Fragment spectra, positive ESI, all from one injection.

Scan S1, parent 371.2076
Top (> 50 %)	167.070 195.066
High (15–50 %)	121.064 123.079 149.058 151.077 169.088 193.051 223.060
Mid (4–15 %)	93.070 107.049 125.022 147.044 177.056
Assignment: Ion formula probably C19H31O7+. Observed at 6.8 min.
Fragment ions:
93.070 C7H9+
107.049 C7H7O+
121.064 C8H9O+
123.079 C8H11O+
125.022 C6H5O3+
147.044 C9H7O2+
149.058 C9H9O2+
151.077 C9H11O2+
167.070 C9H11O3+
177.056 C10H9O3+
193.051 C10H9O4+
195.066 C10H11O4+

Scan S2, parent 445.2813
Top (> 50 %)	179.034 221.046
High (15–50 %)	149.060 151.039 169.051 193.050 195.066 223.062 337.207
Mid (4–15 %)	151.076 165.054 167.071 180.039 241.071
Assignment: Tentative formulas, best first: C22H42N2O5P+ (95% of fragment height). Observed at 6.9 min.

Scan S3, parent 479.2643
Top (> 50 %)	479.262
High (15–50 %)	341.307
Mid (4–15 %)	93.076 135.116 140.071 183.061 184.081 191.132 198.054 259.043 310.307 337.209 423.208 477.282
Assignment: Ion formula probably C24H40NaO8+. Another ion of the same compound would help confirm this. Observed at 7.0 min.

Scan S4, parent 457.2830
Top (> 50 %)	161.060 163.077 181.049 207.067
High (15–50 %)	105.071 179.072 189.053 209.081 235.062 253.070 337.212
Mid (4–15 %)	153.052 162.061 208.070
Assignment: Ion formula probably C24H41O8+. Observed at 7.0 min.
Fragment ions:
105.071 C8H9+
161.060 C10H9O2+
181.049 C9H9O4+
189.053 C11H9O3+
209.081 C11H13O4+
235.062 C12H11O5+
337.212 C23H29O2+

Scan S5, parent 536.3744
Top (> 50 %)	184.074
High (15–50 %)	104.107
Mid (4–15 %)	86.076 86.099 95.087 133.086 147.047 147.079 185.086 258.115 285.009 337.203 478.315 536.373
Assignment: C27H55NO7P+; most likely C27H54NO7P as [M+H]+. No structure assigned. Class: Glycerophospholipids. Observed at 7.1 min.
Fragment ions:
95.087 C7H11+
104.107 C5H14NO+
147.079 C10H11O+
536.373 C27H55NO7P+ (precursor)

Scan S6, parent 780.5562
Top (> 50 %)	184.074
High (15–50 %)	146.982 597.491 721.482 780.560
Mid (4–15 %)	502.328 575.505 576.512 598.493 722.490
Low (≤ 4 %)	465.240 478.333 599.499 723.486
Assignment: Probably PC 36:5, C44H78NO8P, as [M+H]+. Observed at 7.1 min.
Fragment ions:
146.982 C4H4O4P+
502.328 C26H49NO6P+
575.505 C37H67O4+
597.491 C39H65O4+
721.482 C41H70O8P+
780.560 C44H79NO8P+ (precursor)

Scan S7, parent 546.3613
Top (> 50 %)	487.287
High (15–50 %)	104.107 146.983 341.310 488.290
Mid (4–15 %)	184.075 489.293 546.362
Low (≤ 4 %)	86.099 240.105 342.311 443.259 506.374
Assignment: Ion formula probably C28H53NO7P+. This scan alone may not settle the call. Observed at 7.2 min.

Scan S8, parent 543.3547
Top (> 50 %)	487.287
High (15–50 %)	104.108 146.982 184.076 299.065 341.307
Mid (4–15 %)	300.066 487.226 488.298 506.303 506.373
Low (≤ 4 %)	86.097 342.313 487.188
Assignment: Neutral losses: C4H8 to 487.287. Fragments with one fitting formula: 104.108 C5H14NO+. Commonly read as 104.108 (choline), though other structures fit. Observed at 7.3 min.

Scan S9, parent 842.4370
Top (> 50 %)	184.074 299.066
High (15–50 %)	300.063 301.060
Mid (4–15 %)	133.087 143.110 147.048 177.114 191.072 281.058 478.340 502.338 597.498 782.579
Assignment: Reads as siloxane background ion. Observed at 7.3 min.

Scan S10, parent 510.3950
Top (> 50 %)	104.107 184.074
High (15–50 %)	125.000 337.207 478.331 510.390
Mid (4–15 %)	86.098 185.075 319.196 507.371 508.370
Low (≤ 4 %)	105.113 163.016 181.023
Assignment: Composition C26H57NO6P+; not identified further. Observed at 7.5 min.

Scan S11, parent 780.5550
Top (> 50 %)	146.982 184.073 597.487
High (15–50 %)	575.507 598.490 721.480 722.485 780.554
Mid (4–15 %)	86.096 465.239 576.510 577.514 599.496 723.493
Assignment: Ion formula probably C44H79NO8P+. Class: Glycerophospholipids. Observed at 7.5 min.
Fragment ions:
86.096 C5H12N+
465.239 C25H38O6P+
575.507 C37H67O4+
721.480 C41H70O8P+
723.493 C41H72O8P+
780.554 C44H79NO8P+ (precursor)

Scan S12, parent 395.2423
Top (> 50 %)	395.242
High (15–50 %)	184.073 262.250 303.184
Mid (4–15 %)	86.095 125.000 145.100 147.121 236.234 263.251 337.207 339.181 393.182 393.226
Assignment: Neutral losses: C4H8 to 339.181. Fragments with one fitting formula: 86.095 C5H12N+. Observed at 7.5 min.

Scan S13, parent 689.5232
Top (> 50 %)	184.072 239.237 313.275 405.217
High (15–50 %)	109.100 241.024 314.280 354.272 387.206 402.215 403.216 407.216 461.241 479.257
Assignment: Ion formula probably C37H74N2O7P+. This scan alone may not settle the call. Observed at 7.8 min.
Fragment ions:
109.100 C8H13+
184.072 C5H15NO4P+
239.237 C16H31O+
354.272 C17H41NO4P+
405.217 C18H34N2O6P+
407.216 C19H36O7P+

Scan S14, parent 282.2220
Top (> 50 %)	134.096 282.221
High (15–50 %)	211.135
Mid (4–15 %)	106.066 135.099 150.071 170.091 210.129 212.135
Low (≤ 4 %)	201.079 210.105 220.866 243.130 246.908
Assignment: Tentatively N-phenyl-4-(2,4,4-trimethylpentan-2-yl)aniline, CC(C)(C)CC(C)(C)c1ccc(Nc2ccccc2)cc1 (C20H27N, [M+H]+). Class: Benzene and substituted derivatives. Observed at 8.1 min.
Candidates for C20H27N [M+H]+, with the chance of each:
0.57 N-phenyl-4-(2,4,4-trimethylpentan-2-yl)aniline, CC(C)(C)CC(C)(C)c1ccc(Nc2ccccc2)cc1
0.10 DBDPA, CC(C)(C)c1ccc(Nc2ccc(C(C)(C)C)cc2)cc1
0.06 4-(2-methylheptan-2-yl)-N-phenylaniline, CCCCCC(C)(C)c1ccc(Nc2ccccc2)cc1
0.27 not listed
Fragment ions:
106.066 C7H8N+
134.096 C9H12N+
210.129 C15H16N+
282.221 C20H28N+ (precursor)

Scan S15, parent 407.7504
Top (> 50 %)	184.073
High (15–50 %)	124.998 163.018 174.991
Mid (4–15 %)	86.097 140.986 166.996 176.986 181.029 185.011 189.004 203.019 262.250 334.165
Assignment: Fragments with one fitting formula: 86.097 C5H12N+. Observed at 8.1 min.

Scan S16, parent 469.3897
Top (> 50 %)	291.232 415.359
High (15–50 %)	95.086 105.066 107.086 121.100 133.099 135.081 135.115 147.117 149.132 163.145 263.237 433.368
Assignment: Ion formula probably C28H53O5+. This scan alone may not settle the call. Observed at 8.3 min.
Fragment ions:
95.086 C7H11+
107.086 C8H11+
121.100 C9H13+
133.099 C10H13+
135.081 C9H11O+
135.115 C10H15+
147.117 C11H15+
149.132 C11H17+
263.237 C18H31O+
415.359 C28H47O2+
433.368 C28H49O3+

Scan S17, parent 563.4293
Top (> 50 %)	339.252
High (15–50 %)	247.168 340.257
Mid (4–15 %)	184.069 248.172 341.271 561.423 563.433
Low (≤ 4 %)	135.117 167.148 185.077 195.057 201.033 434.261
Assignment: Ion formula probably C32H60NaO6+. Observed at 8.4 min.
Fragment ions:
341.271 C20H37O4+
563.433 C32H60NaO6+ (precursor)

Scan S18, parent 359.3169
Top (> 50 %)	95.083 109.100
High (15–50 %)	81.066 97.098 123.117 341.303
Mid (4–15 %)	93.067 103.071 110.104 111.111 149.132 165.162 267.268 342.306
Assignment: Probably MG 18:0, C21H42O4, as [M+H]+. This scan alone may not settle the call. Observed at 8.4 min.
Fragment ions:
109.100 C8H13+
123.117 C9H15+
149.132 C11H17+
165.162 C12H21+
267.268 C18H35O+
341.303 C21H41O3+

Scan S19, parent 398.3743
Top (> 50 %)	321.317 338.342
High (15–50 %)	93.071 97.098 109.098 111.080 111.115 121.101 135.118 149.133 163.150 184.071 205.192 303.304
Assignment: Fragments with one fitting formula: 149.133 C11H17+, 135.118 C10H15+, 111.115 C8H15+, 93.071 C7H9+. Tentative formulas, best first: C23H48N3O2+ (75% of fragment height). Observed at 9.1 min.

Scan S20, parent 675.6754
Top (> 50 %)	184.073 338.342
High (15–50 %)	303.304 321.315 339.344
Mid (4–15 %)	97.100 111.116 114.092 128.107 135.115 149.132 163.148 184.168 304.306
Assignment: The ion at 338.342 would be the monomer if this is a proton-bound dimer. Fragments with one fitting formula: 111.116 C8H15+, 97.100 C7H13+. Observed at 9.1 min.

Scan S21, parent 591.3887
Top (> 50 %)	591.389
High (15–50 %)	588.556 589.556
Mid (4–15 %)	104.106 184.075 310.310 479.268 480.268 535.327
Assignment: Neutral losses: C4H8 to 535.327. Fragments with one fitting formula: 104.106 C5H14NO+. Commonly read as 104.106 (choline), though other structures fit. Observed at 9.3 min.

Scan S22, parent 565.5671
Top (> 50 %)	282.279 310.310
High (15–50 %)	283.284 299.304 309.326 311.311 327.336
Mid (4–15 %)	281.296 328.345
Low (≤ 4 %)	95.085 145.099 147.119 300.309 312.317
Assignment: Likely N-[2-(hexadecanoylamino)ethyl]octadecanamide, CCCCCCCCCCCCCCCCCC(=O)NCCNC(=O)CCCCCCCCCCCCCCC or a close isomer (C36H72N2O2, [M+H]+). Observed at 9.3 min.
Candidates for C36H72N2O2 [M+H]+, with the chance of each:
0.72 N-[2-(hexadecanoylamino)ethyl]octadecanamide, CCCCCCCCCCCCCCCCCC(=O)NCCNC(=O)CCCCCCCCCCCCCCC
0.28 not listed
Fragment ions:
281.296 C18H37N2+
282.279 C18H36NO+
299.304 C18H39N2O+
309.326 C20H41N2+
310.310 C20H40NO+
327.336 C20H43N2O+

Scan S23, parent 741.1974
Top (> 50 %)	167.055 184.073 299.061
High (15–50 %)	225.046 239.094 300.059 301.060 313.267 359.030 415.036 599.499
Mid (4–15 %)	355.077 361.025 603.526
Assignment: Reads as siloxane background ion. Observed at 9.7 min.

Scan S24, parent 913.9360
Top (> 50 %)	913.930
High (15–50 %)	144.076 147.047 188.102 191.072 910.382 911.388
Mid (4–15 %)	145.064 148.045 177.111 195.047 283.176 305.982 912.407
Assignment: Not annotated. Observed at 9.8 min.

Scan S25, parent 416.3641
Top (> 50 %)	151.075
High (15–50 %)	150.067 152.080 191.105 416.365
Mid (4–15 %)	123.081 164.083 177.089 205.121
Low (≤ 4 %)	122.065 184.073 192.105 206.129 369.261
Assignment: Tentative formulas, best first: C26H46N3O+ (87% of fragment height). The first would be C26H45N3O as [M+H]+. Under C26H46N3O+: fragments: 164.083 C8H10N3O+, 150.067 C7H8N3O+, 123.081 C8H11O+. Observed at 10.0 min.

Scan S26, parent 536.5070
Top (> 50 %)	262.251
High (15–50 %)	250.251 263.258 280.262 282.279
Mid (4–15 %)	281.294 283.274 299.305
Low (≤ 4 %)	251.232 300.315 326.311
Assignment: Tentatively the lipid Cer 34:2;O2 (C34H65NO3, [M+H]+). Observed at 10.0 min.
Fragment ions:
250.251 C17H32N+
262.251 C18H32N+
280.262 C18H34NO+
282.279 C18H36NO+

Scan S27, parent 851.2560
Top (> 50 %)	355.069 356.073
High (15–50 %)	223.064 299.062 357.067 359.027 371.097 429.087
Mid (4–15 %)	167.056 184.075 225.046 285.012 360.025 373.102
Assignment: Reads as siloxane background ion. Observed at 10.0 min.

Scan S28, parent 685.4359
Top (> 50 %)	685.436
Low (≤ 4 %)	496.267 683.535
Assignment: Ion formula probably C42H63NaO4P+. Another ion of the same compound would help confirm this. Observed at 10.6 min.

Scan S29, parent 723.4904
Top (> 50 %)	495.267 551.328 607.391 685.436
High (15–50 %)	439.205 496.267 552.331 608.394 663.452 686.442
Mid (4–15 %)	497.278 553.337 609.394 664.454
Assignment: Ion formula probably C39H73NaO8P+. Another ion of the same compound would help confirm this. Some main peaks are unassigned, so the spectrum may be mixed. Observed at 10.7 min.

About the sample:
Sample origin: Homo sapiens
MS platform: maXis
This injection: material: plasma
Project: S aureus infection biomarkers
Keywords: GNPS, Metabolomics, plasma, human
MassIVE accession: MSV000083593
